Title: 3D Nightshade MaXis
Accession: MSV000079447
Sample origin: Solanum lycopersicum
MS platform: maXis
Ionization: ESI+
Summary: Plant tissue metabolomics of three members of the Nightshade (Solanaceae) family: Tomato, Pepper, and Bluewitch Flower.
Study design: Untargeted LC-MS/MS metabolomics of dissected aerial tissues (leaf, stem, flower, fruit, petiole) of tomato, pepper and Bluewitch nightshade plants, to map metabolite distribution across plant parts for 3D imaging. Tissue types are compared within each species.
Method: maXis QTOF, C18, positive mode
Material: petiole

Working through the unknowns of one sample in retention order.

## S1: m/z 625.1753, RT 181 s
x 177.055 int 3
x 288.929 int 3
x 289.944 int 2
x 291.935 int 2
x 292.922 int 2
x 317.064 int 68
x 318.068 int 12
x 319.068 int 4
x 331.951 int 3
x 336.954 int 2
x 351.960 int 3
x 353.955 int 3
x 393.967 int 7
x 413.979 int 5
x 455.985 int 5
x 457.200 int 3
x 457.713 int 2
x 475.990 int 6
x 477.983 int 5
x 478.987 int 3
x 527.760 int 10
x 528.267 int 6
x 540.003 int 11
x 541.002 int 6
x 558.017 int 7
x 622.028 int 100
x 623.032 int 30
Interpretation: Composition C28H33O16+; not identified further. Some main peaks are unassigned, so the spectrum may be mixed.

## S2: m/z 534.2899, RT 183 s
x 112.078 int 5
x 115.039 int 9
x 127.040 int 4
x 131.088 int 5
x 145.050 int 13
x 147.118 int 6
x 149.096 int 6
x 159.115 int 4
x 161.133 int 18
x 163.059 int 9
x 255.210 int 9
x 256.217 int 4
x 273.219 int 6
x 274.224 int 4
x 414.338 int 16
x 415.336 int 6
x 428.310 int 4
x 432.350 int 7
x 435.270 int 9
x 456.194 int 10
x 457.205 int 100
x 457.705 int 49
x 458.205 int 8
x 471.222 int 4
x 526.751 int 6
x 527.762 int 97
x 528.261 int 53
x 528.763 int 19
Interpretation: Fragments with one fitting formula: 161.133 C12H17+, 147.118 C11H15+, 115.039 C5H7O3+. No confident formula. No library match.

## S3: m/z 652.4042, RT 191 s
x 121.064 int 6 ann C8H9O+
x 147.116 int 10 ann C11H15+
x 161.095 int 11
x 161.132 int 12 ann C12H17+
x 165.089 int 8
x 177.053 int 5
x 178.122 int 11 ann C11H16NO+
x 255.211 int 39 ann C19H27+
x 256.212 int 12
x 273.221 int 9 ann C19H29O+
x 435.268 int 19
x 436.274 int 7
x 545.345 int 33 ann C32H49O7+ loss of C3H9NO3
x 546.344 int 14 ann C31H48NO7+ loss of C4H10O3
x 574.372 int 31
x 575.375 int 19
x 592.383 int 100 ann C33H54NO8+ loss of C2H4O2
x 593.386 int 38
x 594.392 int 13
x 634.392 int 18 ann C35H56NO9+ loss of H2O
x 635.396 int 8
x 652.403 int 71 ann C35H58NO10+ precursor
Interpretation: Ion C35H58NO10+, likely [M+H]+ of C35H57NO10; structure open.
Possible structures for C35H57NO10 [M+H]+ (probability): CC(=O)OC1CC(CO)CNC12OC1CC3C4CCC5CC(OC6OC(CO)C(O)C(O)C6O)CCC5(C)C4CCC3(C)C1C2C (in silico) 21%; other 79%

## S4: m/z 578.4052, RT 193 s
x 107.089 int 1
x 114.093 int 2 ann C6H12NO+
x 124.114 int 1
x 126.127 int 1 ann C8H16N+
x 135.117 int 1 ann C10H15+
x 144.137 int 1 ann C8H18NO+
x 145.101 int 1 ann C11H13+
x 147.118 int 2 ann C11H15+
x 159.116 int 1
x 161.132 int 5 ann C12H17+
x 162.136 int 1
x 173.134 int 1 ann C13H17+
x 175.150 int 1
x 255.210 int 15 ann C19H27+
x 256.213 int 2
x 257.214 int 1
x 273.221 int 3 ann C19H29O+
x 274.223 int 1
x 398.339 int 1
x 416.348 int 1
x 435.271 int 4 ann C25H39O6+ loss of C8H17NO
x 436.275 int 1
x 560.393 int 7 ann C33H54NO6+ loss of H2O
x 561.392 int 3
x 562.395 int 1
x 576.386 int 2
x 578.405 int 100 ann C33H56NO7+ precursor
Interpretation: [M+H]+ of C33H55NO7; probably CC1CCC2(NC1)OC1CC3C4CCC5CC(OC6OC(CO)C(O)C(O)C6O)CCC5(C)C4CCC3(C)C1C2C or a near isomer.
Possible structures for C33H55NO7 [M+H]+ (probability): CC1CCC2(NC1)OC1CC3C4CCC5CC(OC6OC(CO)C(O)C(O)C6O)CCC5(C)C4CCC3(C)C1C2C 71%; other 29%

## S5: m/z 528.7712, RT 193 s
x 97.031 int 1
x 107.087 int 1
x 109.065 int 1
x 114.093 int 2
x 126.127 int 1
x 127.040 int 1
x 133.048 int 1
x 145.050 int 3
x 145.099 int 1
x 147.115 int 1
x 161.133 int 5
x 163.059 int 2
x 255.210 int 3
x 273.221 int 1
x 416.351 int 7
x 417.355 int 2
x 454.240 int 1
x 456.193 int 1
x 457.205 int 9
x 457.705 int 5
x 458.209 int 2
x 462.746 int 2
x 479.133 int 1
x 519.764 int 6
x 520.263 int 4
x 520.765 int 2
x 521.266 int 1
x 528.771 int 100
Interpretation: Fragments with one fitting formula: 161.133 C12H17+, 126.127 C8H16N+. No confident formula. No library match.

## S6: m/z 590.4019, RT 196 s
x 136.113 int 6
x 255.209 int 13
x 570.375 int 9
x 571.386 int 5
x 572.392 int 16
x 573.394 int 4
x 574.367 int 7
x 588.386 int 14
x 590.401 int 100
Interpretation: Losses from the precursor: H2O to 572.392. Fragments with one fitting formula: 136.113 C9H14N+. Ranked ion formulas (unconfirmed): C41H52NO2+ (score 0.44, explains 100%); C29H56N3O9+ (score 0.11, explains 91%). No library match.

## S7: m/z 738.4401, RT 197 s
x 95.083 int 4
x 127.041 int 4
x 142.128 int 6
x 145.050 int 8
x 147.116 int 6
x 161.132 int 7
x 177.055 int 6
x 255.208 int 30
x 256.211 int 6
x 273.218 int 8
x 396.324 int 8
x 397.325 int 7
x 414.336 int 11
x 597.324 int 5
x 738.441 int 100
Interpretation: Ion C39H64NO12+, likely [M+H]+ of C39H63NO12; structure open.

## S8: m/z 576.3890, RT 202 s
x 114.093 int 1 ann C6H12NO+
x 124.112 int 1 ann C8H14N+
x 126.128 int 1 ann C8H16N+
x 127.114 int 1
x 133.102 int 1 ann C10H13+
x 143.087 int 1 ann C11H11+
x 145.048 int 1
x 145.101 int 1 ann C11H13+
x 147.118 int 1
x 157.101 int 2 ann C12H13+
x 159.117 int 1 ann C12H15+
x 161.133 int 1 ann C12H17+
x 171.116 int 1
x 251.179 int 1 ann C19H23+
x 253.194 int 10 ann C19H25+
x 254.197 int 2
x 255.209 int 1 ann C19H27+
x 271.206 int 3 ann C19H27O+
x 272.207 int 1
x 396.322 int 1
x 414.336 int 1 ann C27H44NO2+ loss of C6H10O5
x 415.338 int 1 ann C31H43+ loss of C2H11NO7
x 433.256 int 1 ann C25H37O6+ loss of C8H17NO
x 558.378 int 7 ann C33H52NO6+ loss of H2O
x 559.376 int 2
x 560.383 int 1
x 574.378 int 1
x 576.389 int 100 ann C33H54NO7+ precursor
Interpretation: Tentatively 3beta-{O-glucopyranosyloxy}-22alphaN-spirosol-5-ene, CC1CCC2(NC1)OC1CC3C4CC=C5CC(OC6OC(CO)C(O)C(O)C6O)CCC5(C)C4CCC3(C)C1C2C or a related isomer (C33H53NO7, [M+H]+). Class: Steroids and steroid derivatives.
Possible structures for C33H53NO7 [M+H]+ (probability): 3beta-{O-glucopyranosyloxy}-22alphaN-spirosol-5-ene, CC1CCC2(NC1)OC1CC3C4CC=C5CC(OC6OC(CO)C(O)C(O)C6O)CCC5(C)C4CCC3(C)C1C2C 56%; other 44%

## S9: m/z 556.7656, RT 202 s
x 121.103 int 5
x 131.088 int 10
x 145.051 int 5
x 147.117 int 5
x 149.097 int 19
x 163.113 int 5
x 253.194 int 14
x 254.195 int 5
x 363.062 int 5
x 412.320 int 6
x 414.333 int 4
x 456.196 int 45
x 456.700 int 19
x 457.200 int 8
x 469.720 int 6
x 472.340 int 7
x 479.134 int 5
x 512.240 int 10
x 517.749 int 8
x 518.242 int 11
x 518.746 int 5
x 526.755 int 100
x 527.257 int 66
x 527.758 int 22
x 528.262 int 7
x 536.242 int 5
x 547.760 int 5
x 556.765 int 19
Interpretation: Losses from the precursor: CH2O to 526.755. Fragments with one fitting formula: 163.113 C11H15O+. No confident formula. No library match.

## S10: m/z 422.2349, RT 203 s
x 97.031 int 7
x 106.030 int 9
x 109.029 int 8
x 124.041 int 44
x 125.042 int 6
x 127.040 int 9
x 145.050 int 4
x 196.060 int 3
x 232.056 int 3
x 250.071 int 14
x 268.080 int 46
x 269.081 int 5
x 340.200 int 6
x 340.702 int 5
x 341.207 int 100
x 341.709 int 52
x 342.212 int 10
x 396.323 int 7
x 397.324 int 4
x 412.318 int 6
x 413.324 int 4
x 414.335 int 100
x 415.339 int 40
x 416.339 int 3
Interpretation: Fragments with one fitting formula: 124.041 C6H6NO2+, 109.029 C6H5O2+. No confident formula. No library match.

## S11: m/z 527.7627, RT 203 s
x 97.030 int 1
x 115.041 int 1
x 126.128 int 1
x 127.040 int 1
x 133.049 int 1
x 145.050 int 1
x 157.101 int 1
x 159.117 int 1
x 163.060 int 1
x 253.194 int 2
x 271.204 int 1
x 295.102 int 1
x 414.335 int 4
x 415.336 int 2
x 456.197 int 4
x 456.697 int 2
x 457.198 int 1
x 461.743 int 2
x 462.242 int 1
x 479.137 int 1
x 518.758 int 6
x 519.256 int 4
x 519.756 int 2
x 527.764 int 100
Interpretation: Fragments with one fitting formula: 159.117 C12H15+, 157.101 C12H13+, 126.128 C8H16N+, 97.030 C5H5O2+. No confident formula. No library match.

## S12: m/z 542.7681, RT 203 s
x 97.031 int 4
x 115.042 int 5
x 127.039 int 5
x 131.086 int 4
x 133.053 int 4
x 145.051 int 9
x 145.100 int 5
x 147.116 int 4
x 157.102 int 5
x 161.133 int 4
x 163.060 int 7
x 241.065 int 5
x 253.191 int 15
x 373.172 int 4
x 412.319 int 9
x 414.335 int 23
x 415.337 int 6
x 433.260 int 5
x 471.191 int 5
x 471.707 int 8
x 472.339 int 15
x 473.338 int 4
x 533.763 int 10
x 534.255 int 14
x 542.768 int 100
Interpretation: Fragments with one fitting formula: 161.133 C12H17+, 157.102 C12H13+, 131.086 C10H11+. No confident formula. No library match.

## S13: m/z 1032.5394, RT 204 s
x 97.030 int 2
x 114.092 int 2 ann C6H12NO+
x 115.040 int 2 ann C5H7O3+
x 126.129 int 2 ann C8H16N+
x 127.040 int 3 ann C6H7O3+
x 133.051 int 2 ann C5H9O4+
x 145.050 int 6 ann C6H9O4+
x 147.117 int 2 ann C11H15+
x 157.101 int 3 ann C12H13+
x 159.118 int 2 ann C12H15+
x 163.060 int 4 ann C6H11O5+
x 253.195 int 19 ann C19H25+
x 254.198 int 4
x 271.205 int 4 ann C19H27O+
x 272.208 int 1
x 378.315 int 3 ann C27H40N+
x 379.310 int 1
x 396.325 int 11 ann C27H42NO+
x 397.328 int 3
x 414.336 int 18 ann C27H44NO2+
x 415.339 int 4
x 576.389 int 6 ann C33H54NO7+
x 577.391 int 3
x 900.493 int 1 ann C45H74NO17+ loss of C5H8O4
x 1014.525 int 5 ann C50H80NO20+ loss of H2O
x 1015.530 int 3
x 1016.534 int 1
x 1032.540 int 100 ann C50H82NO21+ precursor
Interpretation: [M+H]+ of C50H81NO21; probably Dehydrotomatine, CC1CCC2(NC1)OC1CC3C4CC=C5CC(OC6OC(CO)C(OC7OC(CO)C(O)C(OC8OCC(O)C(O)C8O)C7OC7OC(CO)C(O)C(O)C7O)C(O)C6O)CCC5(C)C4CCC3(C)C1C2C or a near isomer. Class: Steroids and steroid derivatives.
Possible structures for C50H81NO21 [M+H]+ (probability): Dehydrotomatine, CC1CCC2(NC1)OC1CC3C4CC=C5CC(OC6OC(CO)C(OC7OC(CO)C(O)C(OC8OCC(O)C(O)C8O)C7OC7OC(CO)C(O)C(O)C7O)C(O)C6O)CCC5(C)C4CCC3(C)C1C2C 44%; other 56%

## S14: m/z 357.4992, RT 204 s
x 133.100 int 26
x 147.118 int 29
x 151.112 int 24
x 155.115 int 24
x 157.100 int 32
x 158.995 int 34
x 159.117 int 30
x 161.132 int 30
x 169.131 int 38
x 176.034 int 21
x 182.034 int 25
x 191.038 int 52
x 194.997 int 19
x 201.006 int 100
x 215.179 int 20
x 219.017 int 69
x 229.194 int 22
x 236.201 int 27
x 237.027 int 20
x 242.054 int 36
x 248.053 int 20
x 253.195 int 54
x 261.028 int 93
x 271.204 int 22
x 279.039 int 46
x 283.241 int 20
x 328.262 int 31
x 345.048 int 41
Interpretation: Fragments with one fitting formula: 147.118 C11H15+. No confident formula. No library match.

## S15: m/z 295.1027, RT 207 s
x 97.030 int 62
x 98.034 int 8
x 103.041 int 8
x 109.030 int 14 ann C6H5O2+ loss of C5H14O7
x 115.040 int 100 ann C5H7O3+ loss of C6H12O6
x 127.039 int 28 ann C6H7O3+ loss of C5H12O6
x 128.045 int 4
x 133.050 int 42 ann C5H9O4+ loss of C6H10O5
x 134.053 int 5
x 139.042 int 6
x 145.050 int 47 ann C6H9O4+ loss of C5H10O5
x 146.051 int 4
x 149.058 int 4
x 163.037 int 5
x 163.060 int 12 ann C6H11O5+ loss of C5H8O4
x 169.049 int 8 ann C8H9O4+ loss of C3H10O5
x 177.054 int 4
x 181.049 int 5 ann C9H9O4+ loss of C2H10O5
x 193.047 int 8
x 199.061 int 10 ann C9H11O5+ loss of C2H8O4
x 223.060 int 6 ann C11H11O5+ loss of H8O4
x 229.072 int 5 ann C10H13O6+ loss of CH6O3
x 241.068 int 13
x 259.079 int 7
Interpretation: Ion C11H19O9+, likely [M+H]+ of C11H18O9; structure open.
Possible structures for C11H20O10 [M+H-H2O]+ (probability): Vicianose, OC1COC(OCC2OC(O)C(O)C(O)C2O)C(O)C1O 12%; other 88%
